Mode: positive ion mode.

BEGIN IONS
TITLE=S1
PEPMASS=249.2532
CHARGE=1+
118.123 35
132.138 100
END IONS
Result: Fragments with one fitting formula: 132.138 C7H18NO+, 118.123 C6H16NO+. RT = 30.1 min

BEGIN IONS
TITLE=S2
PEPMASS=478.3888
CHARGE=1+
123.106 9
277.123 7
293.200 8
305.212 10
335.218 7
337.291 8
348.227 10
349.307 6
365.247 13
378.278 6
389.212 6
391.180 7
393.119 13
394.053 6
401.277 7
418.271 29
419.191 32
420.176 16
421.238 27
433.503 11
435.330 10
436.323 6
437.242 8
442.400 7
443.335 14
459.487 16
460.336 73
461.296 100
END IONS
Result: Ion formula probably C29H52NO4+. A better scan would help confirm this. RT = 30.1 min

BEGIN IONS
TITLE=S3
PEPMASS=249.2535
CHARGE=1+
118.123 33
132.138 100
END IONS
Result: Fragments with one fitting formula: 132.138 C7H18NO+, 118.123 C6H16NO+. RT = 30.2 min

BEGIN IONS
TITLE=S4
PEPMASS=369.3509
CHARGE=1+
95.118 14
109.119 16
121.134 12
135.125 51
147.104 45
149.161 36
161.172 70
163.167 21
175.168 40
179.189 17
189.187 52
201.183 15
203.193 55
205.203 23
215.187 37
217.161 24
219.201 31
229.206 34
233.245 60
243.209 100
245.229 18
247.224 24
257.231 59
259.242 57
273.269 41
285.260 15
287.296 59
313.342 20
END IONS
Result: Ion formula probably C27H45+. A better scan would help confirm this. Much of the strong signal is not assigned to this ion. RT = 30.4 min

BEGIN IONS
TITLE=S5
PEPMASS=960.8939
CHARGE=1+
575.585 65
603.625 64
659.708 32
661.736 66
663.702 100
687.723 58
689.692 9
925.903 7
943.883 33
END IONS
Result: Ion formula probably C61H118NO6+. A better scan would help confirm this. RT = 30.5 min

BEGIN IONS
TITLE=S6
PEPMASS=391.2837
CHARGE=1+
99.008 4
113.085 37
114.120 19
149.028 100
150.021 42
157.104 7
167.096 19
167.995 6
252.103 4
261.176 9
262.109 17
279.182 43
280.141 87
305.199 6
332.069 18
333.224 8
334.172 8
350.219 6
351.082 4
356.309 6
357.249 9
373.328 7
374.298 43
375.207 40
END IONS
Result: Ion formula probably C24H39O4+. Much of the strong signal is not assigned to this ion. RT = 30.6 min

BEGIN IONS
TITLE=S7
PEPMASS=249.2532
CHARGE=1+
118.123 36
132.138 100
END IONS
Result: Fragments with one fitting formula: 132.138 C7H18NO+, 118.123 C6H16NO+. RT = 30.7 min

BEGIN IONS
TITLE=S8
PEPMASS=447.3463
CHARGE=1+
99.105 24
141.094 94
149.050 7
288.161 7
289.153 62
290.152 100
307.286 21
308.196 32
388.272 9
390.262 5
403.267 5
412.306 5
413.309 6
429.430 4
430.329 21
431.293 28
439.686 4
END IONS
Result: Ion formula probably C28H47O4+. Much of the strong signal is not assigned to this ion. RT = 30.7 min

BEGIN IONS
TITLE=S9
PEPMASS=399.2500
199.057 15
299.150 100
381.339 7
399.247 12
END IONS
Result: Composition C18H40O7P+; not identified further. A better scan would help confirm this. Much of the strong signal is not assigned to this ion. RT = 30.7 min

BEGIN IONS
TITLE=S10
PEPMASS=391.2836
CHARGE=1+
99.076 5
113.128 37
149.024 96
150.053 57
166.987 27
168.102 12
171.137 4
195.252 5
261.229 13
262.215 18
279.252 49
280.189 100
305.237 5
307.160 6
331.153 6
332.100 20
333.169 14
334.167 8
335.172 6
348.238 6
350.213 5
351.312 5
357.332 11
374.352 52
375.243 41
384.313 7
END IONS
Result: Ion formula probably C24H39O4+. Much of the strong signal is not assigned to this ion. RT = 30.8 min

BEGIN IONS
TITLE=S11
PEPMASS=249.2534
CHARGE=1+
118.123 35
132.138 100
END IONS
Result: Fragments with one fitting formula: 132.138 C7H18NO+, 118.123 C6H16NO+. RT = 30.8 min

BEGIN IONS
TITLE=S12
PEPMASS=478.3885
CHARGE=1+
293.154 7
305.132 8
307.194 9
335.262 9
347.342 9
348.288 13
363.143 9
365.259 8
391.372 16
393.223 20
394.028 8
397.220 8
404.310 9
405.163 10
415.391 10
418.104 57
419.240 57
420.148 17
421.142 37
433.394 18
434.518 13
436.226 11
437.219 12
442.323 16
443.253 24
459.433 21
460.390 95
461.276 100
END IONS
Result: Ion formula probably C29H52NO4+. RT = 30.8 min

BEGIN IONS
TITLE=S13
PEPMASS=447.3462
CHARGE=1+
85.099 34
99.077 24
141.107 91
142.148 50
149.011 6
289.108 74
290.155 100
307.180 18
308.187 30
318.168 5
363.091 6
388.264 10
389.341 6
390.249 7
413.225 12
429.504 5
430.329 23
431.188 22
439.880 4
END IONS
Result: Ion formula probably C28H47O4+. Much of the strong signal is not assigned to this ion. RT = 30.9 min

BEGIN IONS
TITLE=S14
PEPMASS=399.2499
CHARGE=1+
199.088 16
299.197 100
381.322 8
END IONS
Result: Likely Tri(butoxyethyl)phosphate, CCCCOCCOP(=O)(OCCOCCCC)OCCOCCCC (C18H39O7P, [M+H]+). Class: Organic phosphoric acids and derivatives. A better scan would help confirm this. RT = 30.9 min.
Peak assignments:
- 299.197 C13H32O5P+
Chance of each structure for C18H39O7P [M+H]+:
- Tri(butoxyethyl)phosphate, CCCCOCCOP(=O)(OCCOCCCC)OCCOCCCC (85%)
- none of these (15%)

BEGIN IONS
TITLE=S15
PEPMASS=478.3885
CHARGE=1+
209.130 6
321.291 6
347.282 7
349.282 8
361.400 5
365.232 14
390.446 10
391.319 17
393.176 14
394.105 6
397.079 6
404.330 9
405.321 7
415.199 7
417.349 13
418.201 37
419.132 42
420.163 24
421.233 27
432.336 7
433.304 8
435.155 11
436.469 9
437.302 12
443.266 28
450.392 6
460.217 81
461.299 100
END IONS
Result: Ion formula probably C29H52NO4+. RT = 31.0 min

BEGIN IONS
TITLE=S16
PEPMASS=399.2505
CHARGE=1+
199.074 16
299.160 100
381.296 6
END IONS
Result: Likely Tri(butoxyethyl)phosphate, CCCCOCCOP(=O)(OCCOCCCC)OCCOCCCC (C18H39O7P, [M+H]+). Class: Organic phosphoric acids and derivatives. A better scan would help confirm this. RT = 31.1 min.
Peak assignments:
- 299.160 C12H28O6P+
Chance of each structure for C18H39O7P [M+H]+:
- Tri(butoxyethyl)phosphate, CCCCOCCOP(=O)(OCCOCCCC)OCCOCCCC (85%)
- none of these (15%)

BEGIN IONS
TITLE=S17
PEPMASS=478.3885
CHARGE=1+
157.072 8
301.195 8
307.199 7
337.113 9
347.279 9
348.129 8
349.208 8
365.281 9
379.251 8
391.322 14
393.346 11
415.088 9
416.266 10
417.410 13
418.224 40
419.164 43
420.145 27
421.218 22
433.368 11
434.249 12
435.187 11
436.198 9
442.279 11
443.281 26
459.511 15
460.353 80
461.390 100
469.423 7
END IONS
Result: Ion formula probably C29H52NO4+. RT = 31.1 min

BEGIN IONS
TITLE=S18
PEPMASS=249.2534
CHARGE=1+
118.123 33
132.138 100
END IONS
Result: Fragments with one fitting formula: 132.138 C7H18NO+, 118.123 C6H16NO+. RT = 31.1 min

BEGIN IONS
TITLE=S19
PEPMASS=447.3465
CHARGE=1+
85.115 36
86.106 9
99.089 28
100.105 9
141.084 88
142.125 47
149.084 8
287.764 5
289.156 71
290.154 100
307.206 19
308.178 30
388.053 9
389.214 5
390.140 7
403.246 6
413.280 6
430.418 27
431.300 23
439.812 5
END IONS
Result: Ion formula probably C28H47O4+. A better scan would help confirm this. Much of the strong signal is not assigned to this ion. RT = 31.2 min

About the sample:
Organism: Homo sapiens
Mass spectrometer: LTQ Velos ETD
Study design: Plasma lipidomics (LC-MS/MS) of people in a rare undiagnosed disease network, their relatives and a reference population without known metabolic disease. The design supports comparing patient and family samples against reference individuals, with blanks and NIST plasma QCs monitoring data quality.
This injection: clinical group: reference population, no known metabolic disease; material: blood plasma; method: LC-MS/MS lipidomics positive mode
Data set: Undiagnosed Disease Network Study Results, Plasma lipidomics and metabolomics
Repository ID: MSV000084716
